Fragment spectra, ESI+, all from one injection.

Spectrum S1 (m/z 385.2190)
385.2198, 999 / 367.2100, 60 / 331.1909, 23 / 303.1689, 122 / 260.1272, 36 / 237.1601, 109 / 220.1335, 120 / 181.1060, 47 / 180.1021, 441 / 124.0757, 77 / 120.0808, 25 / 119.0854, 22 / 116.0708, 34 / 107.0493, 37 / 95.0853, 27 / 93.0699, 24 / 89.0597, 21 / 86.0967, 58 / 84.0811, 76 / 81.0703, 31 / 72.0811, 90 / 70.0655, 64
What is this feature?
Neutral losses: H2O to 367.2100. By mass alone: 120.0808 C8H10N+, 116.0708 C5H10NO2+, 95.0853 C7H11+, 93.0699 C7H9+, 86.0967 C5H12N+, 84.0811 C5H10N+, 81.0703 C6H9+, 72.0811 C4H10N+, 70.0655 C4H8N+. Retention time: 2.7 min.

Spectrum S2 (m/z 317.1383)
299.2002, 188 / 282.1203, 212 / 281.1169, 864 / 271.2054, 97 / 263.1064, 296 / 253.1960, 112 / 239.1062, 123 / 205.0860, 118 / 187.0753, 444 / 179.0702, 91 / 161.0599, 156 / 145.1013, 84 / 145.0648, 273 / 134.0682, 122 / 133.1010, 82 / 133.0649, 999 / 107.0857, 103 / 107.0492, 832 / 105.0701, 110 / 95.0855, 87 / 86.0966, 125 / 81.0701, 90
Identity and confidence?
Neutral losses: 2 H2O to 281.1169, 3 H2O to 263.1064. By mass alone: 145.1013 C11H13+, 107.0857 C8H11+, 105.0701 C8H9+, 95.0855 C7H11+, 86.0966 C5H12N+, 81.0701 C6H9+. Retention time: 2.7 min.

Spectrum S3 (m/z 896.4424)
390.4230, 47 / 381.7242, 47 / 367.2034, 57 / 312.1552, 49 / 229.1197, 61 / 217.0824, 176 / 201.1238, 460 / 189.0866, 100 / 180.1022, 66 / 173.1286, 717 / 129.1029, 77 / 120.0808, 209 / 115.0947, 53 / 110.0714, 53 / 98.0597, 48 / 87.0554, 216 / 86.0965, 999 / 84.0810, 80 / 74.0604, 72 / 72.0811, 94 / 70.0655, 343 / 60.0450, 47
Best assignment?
Best ion formula, uncertain: C39H62N9O15+. (p = 0.66). Retention time: 2.8 min.
Fragment ions: 60.0450: C2H6NO+; 70.0655: C4H8N+; 72.0811: C4H10N+; 74.0604: C3H8NO+; 84.0810: C5H10N+; 86.0965: C5H12N+; 87.0554: C3H7N2O+; 98.0597: C5H8NO+; 110.0714: C5H8N3+; 120.0808: C8H10N+; 129.1029: C6H13N2O+; 173.1286: C8H17N2O2+; 180.1022: C10H14NO2+; 189.0866: C7H13N2O4+; 201.1238: C9H17N2O3+

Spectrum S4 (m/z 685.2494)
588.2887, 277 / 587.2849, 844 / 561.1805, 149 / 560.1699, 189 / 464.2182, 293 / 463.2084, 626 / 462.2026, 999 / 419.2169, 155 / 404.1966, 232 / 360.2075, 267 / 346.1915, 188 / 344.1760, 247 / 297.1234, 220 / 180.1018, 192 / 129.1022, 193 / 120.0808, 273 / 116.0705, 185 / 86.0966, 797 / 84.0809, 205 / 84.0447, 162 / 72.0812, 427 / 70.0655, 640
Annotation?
Best ion formula, uncertain: C33H41N4O10S+. Likely class: Tetrapyrroles and derivatives. (p = 0.69). Retention time: 2.7 min.
Fragment ions: 70.0655: C4H8N+; 72.0812: C4H10N+; 84.0447: C4H6NO+; 84.0809: C5H10N+; 86.0966: C5H12N+; 116.0705: C5H10NO2+; 120.0808: C8H10N+; 129.1022: C6H13N2O+; 180.1018: C10H14NO2+; 346.1915: C22H24N3O+; 360.2075: C23H26N3O+; 560.1699: C26H30N3O9S+; 561.1805: C28H33O10S+; 587.2849: C33H39N4O6+ (H2O4S lost)

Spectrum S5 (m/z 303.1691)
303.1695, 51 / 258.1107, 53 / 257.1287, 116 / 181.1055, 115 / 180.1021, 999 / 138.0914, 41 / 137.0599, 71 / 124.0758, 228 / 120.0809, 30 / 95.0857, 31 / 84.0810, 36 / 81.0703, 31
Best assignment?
Best ion formula, uncertain: C17H23N2O3+. (p = 0.53). Retention time: 2.7 min.
Fragment ions: 124.0758: C7H10NO+; 137.0599: C8H9O2+; 138.0914: C8H12NO+; 180.1021: C10H14NO2+; 257.1287: C15H17N2O2+ (C2H6O lost); 303.1695: C17H23N2O3+ (precursor)

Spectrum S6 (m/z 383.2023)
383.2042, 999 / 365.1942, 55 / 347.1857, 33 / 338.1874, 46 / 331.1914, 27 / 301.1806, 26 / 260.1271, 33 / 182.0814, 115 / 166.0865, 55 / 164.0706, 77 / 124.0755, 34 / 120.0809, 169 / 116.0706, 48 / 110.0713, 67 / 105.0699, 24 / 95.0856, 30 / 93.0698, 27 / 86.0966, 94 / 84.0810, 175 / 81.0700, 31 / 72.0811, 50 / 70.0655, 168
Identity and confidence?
By mass alone: 120.0809 C8H10N+, 116.0706 C5H10NO2+, 105.0699 C8H9+, 95.0856 C7H11+, 93.0698 C7H9+, 86.0966 C5H12N+, 84.0810 C5H10N+, 81.0700 C6H9+, 72.0811 C4H10N+, 70.0655 C4H8N+. Retention time: 2.8 min.

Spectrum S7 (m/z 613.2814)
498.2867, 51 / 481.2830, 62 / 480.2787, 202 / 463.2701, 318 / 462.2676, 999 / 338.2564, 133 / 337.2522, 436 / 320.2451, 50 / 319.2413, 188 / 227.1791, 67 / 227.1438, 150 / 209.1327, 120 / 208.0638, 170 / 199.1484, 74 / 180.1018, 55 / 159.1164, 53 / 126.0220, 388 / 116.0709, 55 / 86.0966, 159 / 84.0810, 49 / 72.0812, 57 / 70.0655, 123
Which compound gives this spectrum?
[M+NH4]+ of C26H45NO10S2; a weak lead is 3-Sulfocholyltaurine, CC(CCC(=O)NCCS(=O)(=O)O)C1CCC2C3C(O)CC4CC(OS(=O)(=O)O)CCC4(C)C3CC(O)C12C or something close to it. Likely class: Steroids and steroid derivatives. (p = 0.52). Retention time: 2.7 min.
Structure candidates for C26H45NO10S2 [M+NH4]+, most likely first: 3-Sulfocholyltaurine, CC(CCC(=O)NCCS(=O)(=O)O)C1CCC2C3C(O)CC4CC(OS(=O)(=O)O)CCC4(C)C3CC(O)C12C (0.28); CC(CCC(=O)NCCS(=O)(=O)O)C1CCC2C3C(OS(=O)(=O)O)CC4CC(O)CCC4(C)C3CC(O)C12C (0.14); CC(CCC(=O)NCCS(=O)(=O)O)C1CCC2C3C(O)CC4CC(O)CCC4(C)C3CC(OS(=O)(=O)O)C12C (in silico) (0.03); other (0.55)
Fragment ions: 70.0655: C4H8N+; 72.0812: C4H10N+; 84.0810: C5H10N+; 86.0966: C5H12N+; 116.0709: C5H10NO2+; 126.0220: C2H8NO3S+; 159.1164: C12H15+; 180.1018: C10H14NO2+; 199.1484: C15H19+; 208.0638: C7H14NO4S+; 227.1438: C16H19O+; 227.1791: C17H23+

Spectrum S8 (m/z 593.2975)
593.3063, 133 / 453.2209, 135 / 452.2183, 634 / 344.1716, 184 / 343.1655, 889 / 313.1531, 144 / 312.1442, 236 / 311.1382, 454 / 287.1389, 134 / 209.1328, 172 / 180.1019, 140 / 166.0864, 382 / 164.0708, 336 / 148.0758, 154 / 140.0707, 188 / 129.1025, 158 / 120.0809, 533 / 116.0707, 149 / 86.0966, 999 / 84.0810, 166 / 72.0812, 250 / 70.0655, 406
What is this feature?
Ion C32H41N4O7+, likely [M+H]+ of C32H40N4O7; structure open. Likely class: Tetrapyrroles and derivatives. This scan alone may not settle the call. (p = 0.81). Retention time: 2.7 min.
Fragment ions: 70.0655: C4H8N+; 72.0812: C4H10N+; 84.0810: C5H10N+; 86.0966: C5H12N+; 116.0707: C5H10NO2+; 120.0809: C8H10N+; 129.1025: C6H13N2O+; 140.0707: C7H10NO2+; 148.0758: C9H10NO+; 164.0708: C9H10NO2+; 166.0864: C9H12NO2+; 180.1019: C10H14NO2+; 209.1328: C16H17+; 287.1389: C16H19N2O3+; 311.1382: C18H19N2O3+; 312.1442: C15H22NO6+; 313.1531: C18H21N2O3+; 343.1655: C19H23N2O4+; 452.2183: C25H30N3O5+

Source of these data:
Source: Mus musculus
Instrument: Q Exactive
Preparation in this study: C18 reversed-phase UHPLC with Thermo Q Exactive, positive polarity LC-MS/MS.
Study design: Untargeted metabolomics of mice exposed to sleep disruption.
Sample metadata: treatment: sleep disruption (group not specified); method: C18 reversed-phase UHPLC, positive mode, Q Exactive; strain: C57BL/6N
Data set: ONR MouseStudy
MassIVE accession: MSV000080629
